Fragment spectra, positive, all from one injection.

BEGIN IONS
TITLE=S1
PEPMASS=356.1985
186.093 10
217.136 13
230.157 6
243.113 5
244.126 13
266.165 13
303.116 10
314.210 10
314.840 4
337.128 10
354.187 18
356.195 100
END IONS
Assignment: Candidate ion formulas, none certain: C17H30N3O3S+ (score 0.17, explains 66%). It comes off at 2.6 min.

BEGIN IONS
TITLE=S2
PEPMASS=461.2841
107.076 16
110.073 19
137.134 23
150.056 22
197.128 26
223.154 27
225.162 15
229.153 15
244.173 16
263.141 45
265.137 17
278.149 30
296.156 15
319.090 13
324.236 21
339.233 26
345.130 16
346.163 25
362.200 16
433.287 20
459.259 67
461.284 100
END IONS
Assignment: Losses from the precursor: CO to 433.287. Fragments with one fitting formula: 137.134 C10H17+. It comes off at 2.8 min.

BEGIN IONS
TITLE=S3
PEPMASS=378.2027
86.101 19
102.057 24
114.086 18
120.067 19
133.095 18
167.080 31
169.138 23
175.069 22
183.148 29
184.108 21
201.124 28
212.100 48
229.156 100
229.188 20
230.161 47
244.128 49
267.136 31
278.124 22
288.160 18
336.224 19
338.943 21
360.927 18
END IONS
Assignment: Fragments with one fitting formula: 133.095 C5H13N2O2+. It comes off at 2.9 min.

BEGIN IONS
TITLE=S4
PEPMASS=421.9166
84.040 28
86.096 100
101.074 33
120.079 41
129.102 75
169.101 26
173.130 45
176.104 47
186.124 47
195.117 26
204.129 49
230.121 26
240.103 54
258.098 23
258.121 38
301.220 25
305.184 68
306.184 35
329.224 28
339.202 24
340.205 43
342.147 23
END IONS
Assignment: Fragments with one fitting formula: 86.096 C5H12N+. It comes off at 3.1 min.

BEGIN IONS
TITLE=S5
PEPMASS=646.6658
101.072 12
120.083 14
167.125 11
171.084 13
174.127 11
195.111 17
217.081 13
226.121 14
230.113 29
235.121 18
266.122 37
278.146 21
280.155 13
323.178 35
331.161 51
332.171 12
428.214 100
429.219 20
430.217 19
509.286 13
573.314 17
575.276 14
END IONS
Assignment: Fragments with one fitting formula: 101.072 C4H9N2O+. It comes off at 3.2 min.

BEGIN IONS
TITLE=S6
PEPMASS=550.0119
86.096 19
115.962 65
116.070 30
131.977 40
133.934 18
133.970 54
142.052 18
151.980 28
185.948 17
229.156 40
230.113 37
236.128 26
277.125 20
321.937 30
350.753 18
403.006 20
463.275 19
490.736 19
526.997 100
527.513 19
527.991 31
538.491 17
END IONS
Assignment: Fragments with one fitting formula: 116.070 C5H10NO2+, 86.096 C5H12N+. It comes off at 3.6 min.

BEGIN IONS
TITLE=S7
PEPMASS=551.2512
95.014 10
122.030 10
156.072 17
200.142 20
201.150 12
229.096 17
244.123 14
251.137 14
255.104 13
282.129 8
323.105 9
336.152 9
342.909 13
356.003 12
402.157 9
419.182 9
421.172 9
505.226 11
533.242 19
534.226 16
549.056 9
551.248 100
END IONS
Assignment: Candidate ion formulas, none certain: C26H39N4O7S+ (score 0.32, explains 86%). Losses from the precursor: NH3 to 534.226, H2O to 533.242. It comes off at 3.9 min.

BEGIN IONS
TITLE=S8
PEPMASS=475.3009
175.020 9
217.081 10
217.128 8
245.059 7
251.047 42
252.048 10
307.109 41 C16H20O4P+
308.083 5
308.110 15
308.129 15
362.794 8
363.173 66 C20H28O4P+
364.172 23
386.841 6
419.231 100 C24H36O4P+ loss of C4H8
420.236 7
421.231 9
423.248 4
428.142 4
472.211 6
475.297 56 C28H44O4P+ (precursor)
END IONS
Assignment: Likely formula C28H43O4P ([M+H]+, ion C28H44O4P+). Estimated probability 0.86. It comes off at 7.1 min.
Possible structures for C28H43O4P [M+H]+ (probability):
bis(2,4-ditert-butylphenyl) hydrogen phosphate, CC(C)(C)c1ccc(OP(=O)(O)Oc2ccc(C(C)(C)C)cc2C(C)(C)C)c(C(C)(C)C)c1, p=30%
bis(2,6-ditert-butylphenyl) hydrogen phosphate, CC(C)(C)c1cccc(C(C)(C)C)c1OP(=O)(O)Oc1c(C(C)(C)C)cccc1C(C)(C)C, p=7%
CC(C)(C)CC(C)(C)c1ccc(OP(=O)(O)Oc2ccc(C(C)(C)CC(C)(C)C)cc2)cc1, p=4%
bis(3,5-ditert-butylphenyl) hydrogen phosphate, CC(C)(C)c1cc(OP(=O)(O)Oc2cc(C(C)(C)C)cc(C(C)(C)C)c2)cc(C(C)(C)C)c1, p=3%
something else, p=56%

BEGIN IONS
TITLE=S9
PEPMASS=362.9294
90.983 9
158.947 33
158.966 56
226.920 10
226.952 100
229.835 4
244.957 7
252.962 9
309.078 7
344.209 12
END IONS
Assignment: Likely inorganic or metal-containing ion. Estimated probability 0.80. It comes off at 9.9 min.

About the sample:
Source: Staphylococcus aureus
MS platform: maXis
Study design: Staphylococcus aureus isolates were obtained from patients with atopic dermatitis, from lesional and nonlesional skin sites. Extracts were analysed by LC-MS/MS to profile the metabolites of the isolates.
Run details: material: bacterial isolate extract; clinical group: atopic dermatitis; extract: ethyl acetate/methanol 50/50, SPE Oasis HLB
Title: Staphylococcus aureus with Solid Phase Extraction
Tags: metabolomics, LC-MS
Accession: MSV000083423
